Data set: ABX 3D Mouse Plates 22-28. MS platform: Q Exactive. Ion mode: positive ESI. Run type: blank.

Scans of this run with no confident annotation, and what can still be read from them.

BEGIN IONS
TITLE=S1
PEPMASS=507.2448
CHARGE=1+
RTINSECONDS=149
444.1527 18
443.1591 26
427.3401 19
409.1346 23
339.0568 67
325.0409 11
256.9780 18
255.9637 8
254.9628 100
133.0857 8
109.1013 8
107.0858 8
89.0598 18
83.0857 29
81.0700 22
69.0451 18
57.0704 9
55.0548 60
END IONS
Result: Fragments with one fitting formula: 109.1013 C8H13+, 107.0858 C8H11+, 89.0598 C4H9O2+, 83.0857 C6H11+, 81.0700 C6H9+, 69.0451 C3H5N2+, 57.0704 C4H9+, 55.0548 C4H7+. Ranked ion formulas (unconfirmed): C23H39O12+ (71% of fragment height).

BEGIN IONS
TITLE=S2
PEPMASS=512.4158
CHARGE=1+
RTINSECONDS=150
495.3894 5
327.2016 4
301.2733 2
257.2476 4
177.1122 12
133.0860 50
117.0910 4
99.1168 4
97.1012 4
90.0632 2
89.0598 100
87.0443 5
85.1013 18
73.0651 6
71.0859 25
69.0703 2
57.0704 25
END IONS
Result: Tentatively Dodecylheptaglycol, CCCCCCCCCCCCOCCOCCOCCOCCOCCOCCOCCO or a related isomer (C26H54O8, [M+NH4]+). Class: Organooxygen compounds.
Structure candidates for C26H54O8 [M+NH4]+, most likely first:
  Dodecylheptaglycol, CCCCCCCCCCCCOCCOCCOCCOCCOCCOCCOCCO: 0.33
  not listed: 0.67
Peaks:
  57.0704 C4H9+
  71.0859 C5H11+
  73.0651 C4H9O+
  85.1013 C6H13+
  87.0443 C4H7O2+
  89.0598 C4H9O2+
  117.0910 C6H13O2+
  133.0860 C6H13O3+
  177.1122 C8H17O4+
  257.2476 C16H33O2+
  327.2016 C14H31O8+
  495.3894 C26H55O8+

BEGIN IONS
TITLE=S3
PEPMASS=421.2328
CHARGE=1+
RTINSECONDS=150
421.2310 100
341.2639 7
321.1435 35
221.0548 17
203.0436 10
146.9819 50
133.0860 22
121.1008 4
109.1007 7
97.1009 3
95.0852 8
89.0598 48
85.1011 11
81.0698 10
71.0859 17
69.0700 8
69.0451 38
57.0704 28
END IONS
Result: Likely Tri(butoxyethyl)phosphate, CCCCOCCOP(=O)(OCCOCCCC)OCCOCCCC (C18H39O7P, [M+Na]+). Class: Organic phosphoric acids and derivatives.
Structure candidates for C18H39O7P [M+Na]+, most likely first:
  Tri(butoxyethyl)phosphate, CCCCOCCOP(=O)(OCCOCCCC)OCCOCCCC: 0.83
  not listed: 0.17
Peaks:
  57.0704 C4H9+ (piece *CCCC)
  69.0700 C5H9+
  71.0859 C5H11+
  81.0698 C6H9+
  85.1011 C6H13+
  89.0598 C4H9O2+
  95.0852 C7H11+
  97.1009 C7H13+
  109.1007 C8H13+
  121.1008 C9H13+
  133.0860 C6H13O3+
  146.9819 C2H5NaO4P+
  203.0436 C6H13NaO4P+
  221.0548 C6H15NaO5P+
  321.1435 C12H27NaO6P+
  421.2310 precursor

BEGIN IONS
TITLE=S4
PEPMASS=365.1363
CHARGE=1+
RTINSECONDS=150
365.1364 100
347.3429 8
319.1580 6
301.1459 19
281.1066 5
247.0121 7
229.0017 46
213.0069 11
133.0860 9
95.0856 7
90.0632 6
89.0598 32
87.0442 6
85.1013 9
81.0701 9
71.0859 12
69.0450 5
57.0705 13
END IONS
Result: Ion C20H22NaO5+, likely [M+Na]+ of C20H22O5; structure open.

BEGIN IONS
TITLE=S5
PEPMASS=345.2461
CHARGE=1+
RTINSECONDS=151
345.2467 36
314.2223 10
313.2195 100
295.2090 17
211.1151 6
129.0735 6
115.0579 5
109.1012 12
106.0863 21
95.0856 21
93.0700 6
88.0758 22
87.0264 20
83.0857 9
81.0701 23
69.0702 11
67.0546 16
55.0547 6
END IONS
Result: Neutral losses: CH4O to 313.2195. Fragments with one fitting formula: 109.1012 C8H13+, 106.0863 C4H12NO2+, 95.0856 C7H11+, 93.0700 C7H9+, 88.0758 C4H10NO+, 83.0857 C6H11+, 81.0701 C6H9+, 69.0702 C5H9+, 67.0546 C5H7+, 55.0547 C4H7+.

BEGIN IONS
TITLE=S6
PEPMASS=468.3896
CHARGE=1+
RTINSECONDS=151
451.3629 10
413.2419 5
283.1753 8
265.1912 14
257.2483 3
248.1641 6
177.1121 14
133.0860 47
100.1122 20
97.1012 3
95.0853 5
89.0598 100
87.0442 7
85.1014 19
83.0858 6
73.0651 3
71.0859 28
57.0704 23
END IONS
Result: Tentatively Hexaethylene glycol monododecyl ether, CCCCCCCCCCCCOCCOCCOCCOCCOCCOCCO or a related isomer (C24H50O7, [M+NH4]+). Class: Organooxygen compounds.
Structure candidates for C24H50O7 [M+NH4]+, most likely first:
  Hexaethylene glycol monododecyl ether, CCCCCCCCCCCCOCCOCCOCCOCCOCCOCCO: 0.34
  not listed: 0.66
Peaks:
  57.0704 C4H9+
  71.0859 C5H11+
  83.0858 C6H11+
  85.1014 C6H13+
  87.0442 C4H7O2+
  95.0853 C7H11+
  283.1753 C12H27O7+
  451.3629 C24H51O7+

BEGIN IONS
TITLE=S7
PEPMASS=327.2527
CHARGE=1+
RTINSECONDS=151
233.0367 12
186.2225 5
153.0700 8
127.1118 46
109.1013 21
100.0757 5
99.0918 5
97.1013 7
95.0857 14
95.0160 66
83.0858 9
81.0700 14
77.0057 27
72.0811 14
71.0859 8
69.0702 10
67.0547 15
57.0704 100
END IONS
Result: Ion C19H35O4+, likely [M+H]+ of C19H34O4; structure open.
Peaks:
  57.0704 C4H9+
  67.0547 C5H7+
  69.0702 C5H9+
  71.0859 C5H11+
  81.0700 C6H9+
  83.0858 C6H11+
  95.0857 C7H11+
  97.1013 C7H13+
  109.1013 C8H13+
  127.1118 C8H15O+

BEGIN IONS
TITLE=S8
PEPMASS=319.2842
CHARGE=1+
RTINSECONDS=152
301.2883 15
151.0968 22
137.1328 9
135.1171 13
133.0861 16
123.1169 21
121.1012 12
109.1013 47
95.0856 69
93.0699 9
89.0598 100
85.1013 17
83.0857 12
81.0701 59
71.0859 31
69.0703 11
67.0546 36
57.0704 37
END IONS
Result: Tentatively Triethylene Glycol Monododecyl Ether, CCCCCCCCCCCCOCCOCCOCCO or a related isomer (C18H38O4, [M+H]+).
Structure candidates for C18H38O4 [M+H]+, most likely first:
  Triethylene Glycol Monododecyl Ether, CCCCCCCCCCCCOCCOCCOCCO: 0.21
  not listed: 0.79
Peaks:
  57.0704 C4H9+
  67.0546 C5H7+
  69.0703 C5H9+
  71.0859 C5H11+
  81.0701 C6H9+
  83.0857 C6H11+
  85.1013 C6H13+
  93.0699 C7H9+
  95.0856 C7H11+
  109.1013 C8H13+
  121.1012 C9H13+
  123.1169 C9H15+
  135.1171 C10H15+
  137.1328 C10H17+
  151.0968 C6H15O4+

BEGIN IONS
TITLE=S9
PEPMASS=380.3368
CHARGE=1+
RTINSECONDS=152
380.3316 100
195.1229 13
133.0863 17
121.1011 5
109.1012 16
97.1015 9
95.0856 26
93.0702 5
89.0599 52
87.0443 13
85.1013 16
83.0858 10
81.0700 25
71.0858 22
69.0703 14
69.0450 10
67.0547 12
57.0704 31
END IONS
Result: Fragments with one fitting formula: 133.0863 C6H13O3+, 121.1011 C9H13+, 109.1012 C8H13+, 97.1015 C7H13+, 95.0856 C7H11+, 93.0702 C7H9+, 89.0599 C4H9O2+, 87.0443 C4H7O2+, 85.1013 C6H13+, 83.0858 C6H11+, 81.0700 C6H9+, 71.0858 C5H11+, 69.0703 C5H9+, 69.0450 C3H5N2+, 67.0547 C5H7+, 57.0704 C4H9+.

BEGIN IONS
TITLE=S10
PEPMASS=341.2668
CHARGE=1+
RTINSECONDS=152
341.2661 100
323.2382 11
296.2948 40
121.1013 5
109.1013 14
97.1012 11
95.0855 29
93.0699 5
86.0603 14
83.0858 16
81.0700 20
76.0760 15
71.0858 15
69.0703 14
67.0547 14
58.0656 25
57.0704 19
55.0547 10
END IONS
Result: Ion C18H38NaO4+, likely [M+Na]+ of C18H38O4; structure open. This ion alone may not settle the call.
Peaks:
  55.0547 C4H7+
  57.0704 C4H9+
  67.0547 C5H7+
  69.0703 C5H9+
  71.0858 C5H11+
  81.0700 C6H9+
  83.0858 C6H11+
  93.0699 C7H9+
  95.0855 C7H11+
  97.1012 C7H13+
  109.1013 C8H13+
  121.1013 C9H13+
  341.2661 precursor

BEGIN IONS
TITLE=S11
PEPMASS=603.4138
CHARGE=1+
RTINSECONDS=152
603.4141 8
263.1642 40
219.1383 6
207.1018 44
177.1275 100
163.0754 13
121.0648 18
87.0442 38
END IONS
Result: Fragments with one fitting formula: 121.0648 C8H9O+, 87.0442 C4H7O2+. Ranked ion formulas (unconfirmed): C31H60N2O7P+ (100% of fragment height).

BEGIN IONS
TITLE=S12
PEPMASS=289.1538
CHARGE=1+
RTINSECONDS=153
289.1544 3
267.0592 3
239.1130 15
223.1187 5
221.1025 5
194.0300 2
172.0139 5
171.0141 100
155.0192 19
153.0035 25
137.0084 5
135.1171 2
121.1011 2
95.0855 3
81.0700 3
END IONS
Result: The ion is C12H27NaO4P+. This ion alone may not settle the call. Much of the strong signal is not assigned to this ion.

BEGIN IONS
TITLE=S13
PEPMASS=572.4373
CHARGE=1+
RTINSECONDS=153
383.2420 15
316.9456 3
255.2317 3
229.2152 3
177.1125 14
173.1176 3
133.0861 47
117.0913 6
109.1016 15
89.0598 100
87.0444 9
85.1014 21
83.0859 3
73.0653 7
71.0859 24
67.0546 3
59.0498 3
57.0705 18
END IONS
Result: Tentatively CCCCCCCCCCOCCOCCOCCOCCOCCOCCOCCOCCOCCO or a related isomer (C28H58O10, [M+NH4]+). Class: Organooxygen compounds.
Structure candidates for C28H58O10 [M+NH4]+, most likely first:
  CCCCCCCCCCOCCOCCOCCOCCOCCOCCOCCOCCOCCO: 0.52
  CC(C)CCCCCCCOCCOCCOCCOCCOCCOCCOCCOCCOCCO: 0.04
  not listed: 0.44
Peaks:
  57.0705 C4H9+
  71.0859 C5H11+
  73.0653 C4H9O+
  85.1014 C6H13+
  87.0444 C4H7O2+
  89.0598 C4H9O2+
  109.1016 C8H13+
  117.0913 C6H13O2+
  133.0861 C6H13O3+
  177.1125 C8H17O4+

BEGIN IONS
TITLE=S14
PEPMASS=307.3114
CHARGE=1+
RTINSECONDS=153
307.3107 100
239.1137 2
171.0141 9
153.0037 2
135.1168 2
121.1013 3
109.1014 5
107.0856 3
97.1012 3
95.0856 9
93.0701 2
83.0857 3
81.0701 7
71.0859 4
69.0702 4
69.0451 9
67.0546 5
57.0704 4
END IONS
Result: Fragments with one fitting formula: 135.1168 C10H15+, 121.1013 C9H13+, 109.1014 C8H13+, 107.0856 C8H11+, 97.1012 C7H13+, 95.0856 C7H11+, 93.0701 C7H9+, 83.0857 C6H11+, 81.0701 C6H9+, 71.0859 C5H11+, 69.0702 C5H9+, 69.0451 C3H5N2+, 67.0546 C5H7+, 57.0704 C4H9+.

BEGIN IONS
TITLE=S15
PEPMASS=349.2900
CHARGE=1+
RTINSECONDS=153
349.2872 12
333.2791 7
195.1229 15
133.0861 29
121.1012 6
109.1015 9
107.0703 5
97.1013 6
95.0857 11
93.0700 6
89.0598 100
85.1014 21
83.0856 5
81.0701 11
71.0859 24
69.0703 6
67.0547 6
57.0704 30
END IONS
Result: Fragments with one fitting formula: 133.0861 C6H13O3+, 121.1012 C9H13+, 109.1015 C8H13+, 107.0703 C4H11O3+, 97.1013 C7H13+, 95.0857 C7H11+, 93.0700 C7H9+, 89.0598 C4H9O2+, 85.1014 C6H13+, 83.0856 C6H11+, 81.0701 C6H9+, 71.0859 C5H11+, 69.0703 C5H9+, 67.0547 C5H7+, 57.0704 C4H9+.

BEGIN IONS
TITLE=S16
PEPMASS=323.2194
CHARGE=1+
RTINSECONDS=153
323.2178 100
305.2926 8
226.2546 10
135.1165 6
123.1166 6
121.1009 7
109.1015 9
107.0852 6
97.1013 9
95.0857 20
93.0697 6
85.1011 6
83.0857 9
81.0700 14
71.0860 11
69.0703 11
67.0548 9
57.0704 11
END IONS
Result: Fragments with one fitting formula: 123.1166 C9H15+, 121.1009 C9H13+, 109.1015 C8H13+, 107.0852 C8H11+, 97.1013 C7H13+, 95.0857 C7H11+, 93.0697 C7H9+, 85.1011 C6H13+, 83.0857 C6H11+, 81.0700 C6H9+, 71.0860 C5H11+, 69.0703 C5H9+, 67.0548 C5H7+, 57.0704 C4H9+.

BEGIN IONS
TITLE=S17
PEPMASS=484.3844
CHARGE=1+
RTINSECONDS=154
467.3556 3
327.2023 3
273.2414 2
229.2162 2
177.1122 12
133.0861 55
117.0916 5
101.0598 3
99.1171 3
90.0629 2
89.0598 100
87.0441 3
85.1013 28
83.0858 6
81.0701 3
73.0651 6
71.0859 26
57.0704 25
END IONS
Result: Tentatively CCCCCCCCCCOCCOCCOCCOCCOCCOCCOCCO or a related isomer (C24H50O8, [M+NH4]+).
Structure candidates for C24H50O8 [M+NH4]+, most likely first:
  CCCCCCCCCCOCCOCCOCCOCCOCCOCCOCCO: 0.39
  not listed: 0.61
Peaks:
  57.0704 C4H9+
  71.0859 C5H11+
  73.0651 C4H9O+
  83.0858 C6H11+
  85.1013 C6H13+
  89.0598 C4H9O2+
  117.0916 C6H13O2+
  133.0861 C6H13O3+
  177.1122 C8H17O4+

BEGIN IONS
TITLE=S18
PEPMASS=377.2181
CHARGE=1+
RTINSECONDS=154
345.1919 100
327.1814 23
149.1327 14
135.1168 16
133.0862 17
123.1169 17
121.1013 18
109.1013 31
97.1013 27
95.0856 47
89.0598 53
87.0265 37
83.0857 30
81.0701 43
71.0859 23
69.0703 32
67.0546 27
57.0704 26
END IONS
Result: Best ion formula, uncertain: C18H33O8+.
Peaks:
  57.0704 C4H9+
  67.0546 C5H7+
  69.0703 C5H9+
  71.0859 C5H11+
  81.0701 C6H9+
  83.0857 C6H11+
  89.0598 C4H9O2+
  95.0856 C7H11+
  97.1013 C7H13+
  109.1013 C8H13+
  121.1013 C9H13+
  123.1169 C9H15+
  133.0862 C6H13O3+
  135.1168 C10H15+
  149.1327 C11H17+
  327.1814 C17H27O6+
  345.1919 C17H29O7+

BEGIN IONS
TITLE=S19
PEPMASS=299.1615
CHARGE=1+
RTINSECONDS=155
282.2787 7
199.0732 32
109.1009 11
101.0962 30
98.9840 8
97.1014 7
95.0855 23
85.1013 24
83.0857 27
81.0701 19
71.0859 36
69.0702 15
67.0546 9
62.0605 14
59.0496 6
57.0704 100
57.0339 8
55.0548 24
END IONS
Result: Likely Bis(2-butoxyethyl) hydrogen phosphate, CCCCOCCOP(=O)(O)OCCOCCCC (C12H27O6P, [M+H]+). Class: Organic phosphoric acids and derivatives.
Structure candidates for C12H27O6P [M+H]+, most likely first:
  Bis(2-butoxyethyl) hydrogen phosphate, CCCCOCCOP(=O)(O)OCCOCCCC: 0.78
  bis[2-(2-methylpropoxy)ethyl] hydrogen phosphate, CC(C)COCCOP(=O)(O)OCCOCC(C)C: 0.05
  not listed: 0.17
Peaks:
  55.0548 C4H7+
  57.0339 C3H5O+
  57.0704 C4H9+ (piece *CCCC)
  59.0496 C3H7O+
  67.0546 C5H7+
  69.0702 C5H9+
  71.0859 C5H11+
  81.0701 C6H9+
  83.0857 C6H11+
  85.1013 C6H13+
  95.0855 C7H11+
  97.1014 C7H13+
  98.9840 H4O4P+
  101.0962 C6H13O+ (piece *CCOCCCC)
  109.1009 C8H13+
  199.0732 C6H16O5P+ (piece *OP(=O)(O)OCCOCCCC)

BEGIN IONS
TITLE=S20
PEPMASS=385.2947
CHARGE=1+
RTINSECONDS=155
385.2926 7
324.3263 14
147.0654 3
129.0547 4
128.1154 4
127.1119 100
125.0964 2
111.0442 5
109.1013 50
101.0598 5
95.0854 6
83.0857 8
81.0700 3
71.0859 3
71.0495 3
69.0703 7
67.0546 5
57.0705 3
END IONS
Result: Ion C22H41O5+, likely [M+H]+ of C22H40O5; structure open.
Peaks:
  67.0546 C5H7+
  69.0703 C5H9+
  83.0857 C6H11+
  95.0854 C7H11+
  101.0598 C5H9O2+
  109.1013 C8H13+
  111.0442 C6H7O2+
  127.1119 C8H15O+
  385.2926 precursor

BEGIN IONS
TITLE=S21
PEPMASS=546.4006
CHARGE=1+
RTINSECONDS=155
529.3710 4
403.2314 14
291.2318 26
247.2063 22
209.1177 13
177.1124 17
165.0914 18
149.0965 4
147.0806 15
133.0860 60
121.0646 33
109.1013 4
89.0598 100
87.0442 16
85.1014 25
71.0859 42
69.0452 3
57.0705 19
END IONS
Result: Tentatively CCCCCCCCCc1ccc(OCCOCCOCCOCCOCCOCCOCCO)cc1 or a related isomer (C29H52O8, [M+NH4]+).
Structure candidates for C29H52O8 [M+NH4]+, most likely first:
  CCCCCCCCCc1ccc(OCCOCCOCCOCCOCCOCCOCCO)cc1: 0.22
  CCCCCCC(C)(C)c1ccc(OCCOCCOCCOCCOCCOCCOCCO)cc1: 0.18
  not listed: 0.60
Peaks:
  57.0705 C4H9+
  71.0859 C5H11+
  85.1014 C6H13+
  87.0442 C4H7O2+
  109.1013 C8H13+
  121.0646 C8H9O+
  147.0806 C10H11O+
  149.0965 C10H13O+
  165.0914 C10H13O2+
  209.1177 C12H17O3+
  247.2063 C17H27O+
  291.2318 C19H31O2+
  403.2314 C20H35O8+

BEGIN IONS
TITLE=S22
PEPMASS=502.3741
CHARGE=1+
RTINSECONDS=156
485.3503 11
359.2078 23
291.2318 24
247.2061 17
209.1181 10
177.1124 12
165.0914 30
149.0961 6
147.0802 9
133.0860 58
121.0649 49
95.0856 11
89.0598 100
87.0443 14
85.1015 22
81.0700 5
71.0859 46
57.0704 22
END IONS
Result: Tentatively CCCCCCCCCc1ccc(OCCOCCOCCOCCOCCOCCO)cc1 or a related isomer (C27H48O7, [M+NH4]+).
Structure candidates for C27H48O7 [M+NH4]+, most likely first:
  CCCCCCCCCc1ccc(OCCOCCOCCOCCOCCOCCO)cc1: 0.19
  CCCCCCC(C)(C)c1ccc(OCCOCCOCCOCCOCCOCCO)cc1: 0.06
  CCCCCCCCCc1ccccc1OCCOCCOCCOCCOCCOCCO: 0.03
  not listed: 0.72
Peaks:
  57.0704 C4H9+
  71.0859 C5H11+
  81.0700 C6H9+
  85.1015 C6H13+
  87.0443 C4H7O2+
  95.0856 C7H11+
  121.0649 C8H9O+
  147.0802 C10H11O+
  149.0961 C10H13O+
  165.0914 C10H13O2+
  209.1181 C12H17O3+
  247.2061 C17H27O+
  359.2078 C18H31O7+

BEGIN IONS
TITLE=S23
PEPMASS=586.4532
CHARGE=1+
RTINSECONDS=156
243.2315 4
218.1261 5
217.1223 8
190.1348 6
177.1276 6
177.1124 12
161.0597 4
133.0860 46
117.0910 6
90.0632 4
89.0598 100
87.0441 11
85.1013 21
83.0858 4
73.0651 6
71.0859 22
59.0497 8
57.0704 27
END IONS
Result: Tentatively CCCCCCCCCCCOCCOCCOCCOCCOCCOCCOCCOCCOCCO or a related isomer (C29H60O10, [M+NH4]+). Class: Organooxygen compounds.
Structure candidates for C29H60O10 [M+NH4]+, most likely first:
  CCCCCCCCCCCOCCOCCOCCOCCOCCOCCOCCOCCOCCO: 0.60
  not listed: 0.40
Peaks:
  57.0704 C4H9+
  59.0497 C3H7O+
  71.0859 C5H11+
  73.0651 C4H9O+
  85.1013 C6H13+
  87.0441 C4H7O2+
  89.0598 C4H9O2+
  117.0910 C6H13O2+
  133.0860 C6H13O3+
  161.0597 C10H9O2+
  177.1124 C8H17O4+
  177.1276 C12H17O+
  217.1223 C14H17O2+

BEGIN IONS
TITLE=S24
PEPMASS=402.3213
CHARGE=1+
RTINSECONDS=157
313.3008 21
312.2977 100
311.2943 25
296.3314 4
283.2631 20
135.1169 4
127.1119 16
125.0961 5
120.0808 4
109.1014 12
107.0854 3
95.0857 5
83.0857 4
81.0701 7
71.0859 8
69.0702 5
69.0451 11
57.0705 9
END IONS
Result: Best ion formula, uncertain: C22H44NO5+. This ion alone may not settle the call. Much of the strong signal is not assigned to this ion.

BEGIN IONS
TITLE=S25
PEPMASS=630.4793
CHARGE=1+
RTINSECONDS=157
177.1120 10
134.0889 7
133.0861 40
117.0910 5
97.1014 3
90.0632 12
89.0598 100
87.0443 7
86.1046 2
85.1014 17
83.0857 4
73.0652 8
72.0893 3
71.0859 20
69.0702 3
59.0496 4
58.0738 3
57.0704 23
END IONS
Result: Tentatively CCCCCCCCCCCOCCOCCOCCOCCOCCOCCOCCOCCOCCOCCO or a related isomer (C31H64O11, [M+NH4]+).
Structure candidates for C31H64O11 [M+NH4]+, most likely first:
  CCCCCCCCCCCOCCOCCOCCOCCOCCOCCOCCOCCOCCOCCO: 0.59
  not listed: 0.41
Peaks:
  57.0704 C4H9+
  59.0496 C3H7O+
  71.0859 C5H11+
  73.0652 C4H9O+
  83.0857 C6H11+
  85.1014 C6H13+
  87.0443 C4H7O2+
  89.0598 C4H9O2+
  117.0910 C6H13O2+
  133.0861 C6H13O3+
  177.1120 C8H17O4+
